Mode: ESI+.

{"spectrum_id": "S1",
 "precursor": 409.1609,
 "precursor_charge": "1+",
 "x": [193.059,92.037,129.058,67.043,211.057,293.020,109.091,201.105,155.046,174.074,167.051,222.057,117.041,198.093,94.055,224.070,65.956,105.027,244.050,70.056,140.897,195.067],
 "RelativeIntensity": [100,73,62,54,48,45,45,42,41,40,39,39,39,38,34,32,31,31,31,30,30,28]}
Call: Unassigned. Eluted at 117 s.

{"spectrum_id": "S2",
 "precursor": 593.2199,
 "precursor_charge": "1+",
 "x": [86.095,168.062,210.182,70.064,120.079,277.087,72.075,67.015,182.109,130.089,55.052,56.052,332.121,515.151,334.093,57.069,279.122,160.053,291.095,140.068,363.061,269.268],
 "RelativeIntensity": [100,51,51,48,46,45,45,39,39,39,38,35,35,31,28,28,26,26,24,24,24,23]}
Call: By mass alone: 86.095 C5H12N+, 70.064 C4H8N+, 57.069 C4H9+. Often a marker: 86.095 (leucine or isoleucine immonium), 70.064 (proline immonium); isomers are possible. Eluted at 135 s.

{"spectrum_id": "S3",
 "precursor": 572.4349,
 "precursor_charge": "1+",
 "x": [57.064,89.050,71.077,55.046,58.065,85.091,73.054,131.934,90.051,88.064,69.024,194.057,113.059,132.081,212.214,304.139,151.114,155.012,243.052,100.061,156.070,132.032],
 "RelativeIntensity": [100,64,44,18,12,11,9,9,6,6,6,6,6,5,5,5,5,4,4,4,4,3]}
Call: Composition C28H62NO10+; not identified further. This scan alone may not settle the call. Some main peaks are unassigned, so the spectrum may be mixed. Eluted at 142 s.

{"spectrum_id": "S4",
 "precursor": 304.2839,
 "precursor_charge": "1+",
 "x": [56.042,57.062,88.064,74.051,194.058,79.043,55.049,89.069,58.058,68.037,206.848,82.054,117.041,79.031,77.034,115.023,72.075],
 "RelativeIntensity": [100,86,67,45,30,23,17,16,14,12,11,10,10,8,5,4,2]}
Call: Ion formula probably C17H38NO3+. Another ion of the same compound would help confirm this. Some main peaks are unassigned, so the spectrum may be mixed. Eluted at 127 s.

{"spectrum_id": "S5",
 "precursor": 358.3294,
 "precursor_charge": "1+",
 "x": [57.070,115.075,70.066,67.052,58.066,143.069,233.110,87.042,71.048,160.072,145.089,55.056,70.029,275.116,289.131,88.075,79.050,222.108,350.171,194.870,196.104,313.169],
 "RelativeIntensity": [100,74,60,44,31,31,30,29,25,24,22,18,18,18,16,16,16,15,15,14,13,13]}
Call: Ion formula probably C21H44NO3+. Estimated probability 0.60. Eluted at 149 s.
Peak assignments: m/z 55.056 C4H7+; m/z 57.070 C4H9+; m/z 71.048 C4H7O+; m/z 115.075 C6H11O2+; m/z 143.069 C7H11O3+

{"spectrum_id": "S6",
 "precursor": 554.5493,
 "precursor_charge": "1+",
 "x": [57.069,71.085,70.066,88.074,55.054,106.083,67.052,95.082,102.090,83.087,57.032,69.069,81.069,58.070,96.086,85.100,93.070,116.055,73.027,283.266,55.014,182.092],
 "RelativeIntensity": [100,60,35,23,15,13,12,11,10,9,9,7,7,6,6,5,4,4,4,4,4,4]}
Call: Ion formula probably C35H72NO3+. Estimated probability 0.88. Eluted at 139 s.
Peak assignments: m/z 55.054 C4H7+; m/z 57.032 C3H5O+; m/z 57.069 C4H9+; m/z 67.052 C5H7+; m/z 69.069 C5H9+; m/z 71.085 C5H11+; m/z 81.069 C6H9+; m/z 83.087 C6H11+; m/z 85.100 C6H13+; m/z 93.070 C7H9+

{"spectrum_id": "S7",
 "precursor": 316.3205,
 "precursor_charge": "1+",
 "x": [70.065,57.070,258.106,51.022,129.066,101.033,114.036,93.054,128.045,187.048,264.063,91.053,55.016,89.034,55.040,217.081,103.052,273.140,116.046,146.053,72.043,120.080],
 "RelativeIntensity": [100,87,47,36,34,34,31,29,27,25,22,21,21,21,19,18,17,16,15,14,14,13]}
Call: Ion formula probably C19H42NO2+. Some main peaks are unassigned, so the spectrum may be mixed. Eluted at 148 s.

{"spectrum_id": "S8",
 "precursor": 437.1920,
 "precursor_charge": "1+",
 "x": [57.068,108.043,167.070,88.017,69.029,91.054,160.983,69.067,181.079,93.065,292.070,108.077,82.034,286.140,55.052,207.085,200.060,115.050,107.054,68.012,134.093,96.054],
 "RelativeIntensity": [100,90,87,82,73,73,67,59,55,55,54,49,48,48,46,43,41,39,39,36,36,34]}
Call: Ion formula probably C24H30NaO6+. This scan alone may not settle the call. Estimated probability 0.85. Eluted at 134 s.
Structure candidates for C24H30O6 [M+Na]+, most likely first: Eplerenone, COC(=O)C1CC2=CC(=O)CCC2(C)C23OC2CC2(C)C(CCC24CCC(=O)O4)C13 (24%); something else (76%)
Peak assignments: m/z 57.068 C4H9+; m/z 91.054 C7H7+; m/z 167.070 C9H11O3+; m/z 207.085 C8H15O6+

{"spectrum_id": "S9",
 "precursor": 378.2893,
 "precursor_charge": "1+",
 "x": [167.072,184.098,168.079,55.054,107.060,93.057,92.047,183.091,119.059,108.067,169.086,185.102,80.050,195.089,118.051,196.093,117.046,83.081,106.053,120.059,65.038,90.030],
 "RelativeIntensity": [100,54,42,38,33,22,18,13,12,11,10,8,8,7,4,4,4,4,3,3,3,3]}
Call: By mass alone: 80.050 C5H6N+, 55.054 C4H7+. Eluted at 152 s.

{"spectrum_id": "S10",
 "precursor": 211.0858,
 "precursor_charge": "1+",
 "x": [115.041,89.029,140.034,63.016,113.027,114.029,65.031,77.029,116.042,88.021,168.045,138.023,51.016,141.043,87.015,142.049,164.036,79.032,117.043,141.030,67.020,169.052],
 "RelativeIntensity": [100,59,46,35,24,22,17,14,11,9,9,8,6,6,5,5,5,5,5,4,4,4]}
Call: Ion formula probably C13H11N2O+. This scan alone may not settle the call. Some main peaks are unassigned, so the spectrum may be mixed. Eluted at 118 s.

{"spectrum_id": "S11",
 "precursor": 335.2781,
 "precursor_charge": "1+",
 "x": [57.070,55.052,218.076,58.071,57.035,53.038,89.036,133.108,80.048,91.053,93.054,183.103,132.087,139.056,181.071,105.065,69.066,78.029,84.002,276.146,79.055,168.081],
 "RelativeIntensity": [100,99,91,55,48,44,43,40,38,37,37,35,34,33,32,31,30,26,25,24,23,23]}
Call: Ion formula probably C18H39O5+. This scan alone may not settle the call. Some main peaks are unassigned, so the spectrum may be mixed. Eluted at 148 s.

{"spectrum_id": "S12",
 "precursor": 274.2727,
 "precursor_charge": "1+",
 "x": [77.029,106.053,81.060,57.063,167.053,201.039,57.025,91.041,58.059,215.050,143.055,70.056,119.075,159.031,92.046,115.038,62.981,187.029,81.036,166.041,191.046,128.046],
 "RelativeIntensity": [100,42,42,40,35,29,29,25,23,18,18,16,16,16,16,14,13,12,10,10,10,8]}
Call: Ion formula probably C16H36NO2+. This scan alone may not settle the call. Some main peaks are unassigned, so the spectrum may be mixed. Eluted at 118 s.

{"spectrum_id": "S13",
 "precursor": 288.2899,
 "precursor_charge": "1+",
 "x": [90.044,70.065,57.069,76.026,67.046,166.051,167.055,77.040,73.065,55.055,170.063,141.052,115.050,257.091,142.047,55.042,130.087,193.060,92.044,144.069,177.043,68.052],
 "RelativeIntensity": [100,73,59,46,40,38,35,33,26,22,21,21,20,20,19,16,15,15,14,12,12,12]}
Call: Composition C17H38NO2+; not identified further. This scan alone may not settle the call. Some main peaks are unassigned, so the spectrum may be mixed. Eluted at 131 s.

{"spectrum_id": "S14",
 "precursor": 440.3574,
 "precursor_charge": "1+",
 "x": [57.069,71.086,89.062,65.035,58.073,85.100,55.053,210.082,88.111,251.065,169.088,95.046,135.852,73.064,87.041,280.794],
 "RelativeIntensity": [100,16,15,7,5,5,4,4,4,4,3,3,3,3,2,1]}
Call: C22H50NO7+; most likely C22H46O7 as [M+NH4]+. No structure assigned. Class: Organooxygen compounds. Estimated probability 0.83. Eluted at 144 s.
Structure candidates for C22H46O7 [M+NH4]+, most likely first: CCCCCCCCCCOCCOCCOCCOCCOCCOCCO (50%); something else (50%)
Peak assignments: m/z 55.053 C4H7+; m/z 57.069 C4H9+; m/z 71.086 C5H11+; m/z 85.100 C6H13+

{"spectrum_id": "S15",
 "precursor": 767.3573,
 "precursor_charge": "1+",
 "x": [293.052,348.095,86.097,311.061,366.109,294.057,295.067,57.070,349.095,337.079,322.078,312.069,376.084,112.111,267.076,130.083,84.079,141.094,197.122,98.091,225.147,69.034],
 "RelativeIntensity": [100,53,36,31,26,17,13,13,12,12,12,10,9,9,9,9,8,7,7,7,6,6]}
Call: By mass alone: 112.111 C7H14N+, 86.097 C5H12N+, 84.079 C5H10N+, 57.070 C4H9+. Often a marker: 86.097 (leucine or isoleucine immonium); isomers are possible. Eluted at 140 s.

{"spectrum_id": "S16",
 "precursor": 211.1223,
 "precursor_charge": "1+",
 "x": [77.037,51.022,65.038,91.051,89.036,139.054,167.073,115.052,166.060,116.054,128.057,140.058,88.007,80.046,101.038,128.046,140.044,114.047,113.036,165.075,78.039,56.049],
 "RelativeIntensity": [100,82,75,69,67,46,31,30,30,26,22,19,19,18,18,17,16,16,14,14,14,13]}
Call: C14H15N2+; most likely C14H14N2 as [M+H]+. No structure assigned. This scan alone may not settle the call. Estimated probability 0.85. Eluted at 115 s.
Peak assignments: m/z 51.022 C4H3+; m/z 56.049 C3H6N+; m/z 65.038 C5H5+; m/z 77.037 C6H5+; m/z 101.038 C8H5+; m/z 139.054 C11H7+ (C3H8N2 lost)

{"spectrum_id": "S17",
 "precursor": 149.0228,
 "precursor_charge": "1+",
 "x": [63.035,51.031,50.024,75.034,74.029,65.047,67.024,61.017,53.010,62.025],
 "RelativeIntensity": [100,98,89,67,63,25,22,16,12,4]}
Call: Ion formula probably C8H5O3+. Some main peaks are unassigned, so the spectrum may be mixed. Eluted at 125 s.

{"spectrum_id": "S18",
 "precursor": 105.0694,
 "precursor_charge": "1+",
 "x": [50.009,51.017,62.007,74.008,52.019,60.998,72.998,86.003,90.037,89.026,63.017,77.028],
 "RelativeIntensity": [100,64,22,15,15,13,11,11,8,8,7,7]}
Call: Composition C8H9+; not identified further. Some main peaks are unassigned, so the spectrum may be mixed. Eluted at 120 s.

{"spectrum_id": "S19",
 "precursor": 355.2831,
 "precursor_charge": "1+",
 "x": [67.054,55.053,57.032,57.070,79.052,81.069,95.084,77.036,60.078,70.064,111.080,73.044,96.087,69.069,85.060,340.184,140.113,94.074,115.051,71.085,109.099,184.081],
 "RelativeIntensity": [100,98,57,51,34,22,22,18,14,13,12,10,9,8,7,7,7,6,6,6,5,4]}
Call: By mass alone: 71.085 C5H11+, 70.064 C4H8N+, 69.069 C5H9+, 57.070 C4H9+, 57.032 C3H5O+, 55.053 C4H7+. Eluted at 151 s.

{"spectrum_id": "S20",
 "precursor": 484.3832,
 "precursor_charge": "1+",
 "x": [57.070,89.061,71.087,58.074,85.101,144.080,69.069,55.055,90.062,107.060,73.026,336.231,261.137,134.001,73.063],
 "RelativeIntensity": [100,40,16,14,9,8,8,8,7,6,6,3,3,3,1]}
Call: C24H54NO8+; most likely C24H50O8 as [M+NH4]+. No structure assigned. Estimated probability 0.90. Eluted at 144 s.
Structure candidates for C24H50O8 [M+NH4]+, most likely first: CCCCCCCCCCOCCOCCOCCOCCOCCOCCOCCO (50%); CC(C)CCCCCCCOCCOCCOCCOCCOCCOCCOCCO (5%); CCCCCCCCOCCOCCOCCOCCOCCOCCOCCOCC (4%); something else (41%)
Peak assignments: m/z 55.055 C4H7+; m/z 57.070 C4H9+; m/z 69.069 C5H9+; m/z 85.101 C6H13+; m/z 89.061 C4H9O2+

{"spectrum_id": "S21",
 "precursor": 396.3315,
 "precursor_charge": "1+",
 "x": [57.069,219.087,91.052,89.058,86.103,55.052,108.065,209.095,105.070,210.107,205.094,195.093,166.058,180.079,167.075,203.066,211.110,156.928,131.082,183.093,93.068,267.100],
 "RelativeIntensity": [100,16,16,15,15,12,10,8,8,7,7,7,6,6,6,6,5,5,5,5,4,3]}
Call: C20H46NO6+; most likely C20H42O6 as [M+NH4]+. No structure assigned. Class: Organooxygen compounds. This scan alone may not settle the call. Estimated probability 0.71. Eluted at 145 s.
Peak assignments: m/z 55.052 C4H7+; m/z 57.069 C4H9+; m/z 89.058 C4H9O2+; m/z 93.068 C7H9+; m/z 105.070 C8H9+

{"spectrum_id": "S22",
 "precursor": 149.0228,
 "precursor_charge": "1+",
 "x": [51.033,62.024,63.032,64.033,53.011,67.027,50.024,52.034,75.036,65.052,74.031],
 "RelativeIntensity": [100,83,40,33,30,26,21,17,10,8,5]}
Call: Ion formula probably C8H5O3+. Some main peaks are unassigned, so the spectrum may be mixed. Eluted at 153 s.

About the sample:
Organism: Antarctic bacteria
Mass spectrometer: Agilent QTOF
Preparation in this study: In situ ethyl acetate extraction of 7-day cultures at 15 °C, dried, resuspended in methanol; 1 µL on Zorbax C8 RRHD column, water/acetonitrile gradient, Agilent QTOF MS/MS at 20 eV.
Run details: medium: M2
Study: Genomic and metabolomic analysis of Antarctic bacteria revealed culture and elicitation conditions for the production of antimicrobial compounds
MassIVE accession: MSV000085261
